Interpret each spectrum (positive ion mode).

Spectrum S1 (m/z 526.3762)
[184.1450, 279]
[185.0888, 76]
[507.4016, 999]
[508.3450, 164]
Tentative composition C26H55NO7P+. What was isolated is the M+2 isotope of that ion. Retention 8.9 min.

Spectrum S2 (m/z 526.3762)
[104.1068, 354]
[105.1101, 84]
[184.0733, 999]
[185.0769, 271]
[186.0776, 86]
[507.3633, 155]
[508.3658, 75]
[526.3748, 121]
The ion is C26H55NO7P+. Class: Glycerophospholipids. What was isolated is the M+2 isotope of that ion. (p = 0.94). Retention 8.9 min.

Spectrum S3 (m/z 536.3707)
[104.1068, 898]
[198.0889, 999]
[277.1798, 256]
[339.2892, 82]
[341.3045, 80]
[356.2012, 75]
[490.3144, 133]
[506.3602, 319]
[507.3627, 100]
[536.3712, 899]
Tentative composition C27H55NO7P+. This scan alone may not settle the call. (p = 0.77). Retention 8.9 min.
Assigned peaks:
104.1068 C5H14NO+
198.0889 C6H17NO4P+
277.1798 C17H25O3+
339.2892 C21H39O3+
341.3045 C21H41O3+
506.3602 C26H53NO6P+ (CH2O lost)
536.3712 C27H55NO7P+ (precursor)

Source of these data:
Source: Homo sapiens
Sample metadata: method: LC-MS positive mode, Orbitrap Velos, CSH column; extract: modified Folch chloroform/methanol; material: plasma
Dataset: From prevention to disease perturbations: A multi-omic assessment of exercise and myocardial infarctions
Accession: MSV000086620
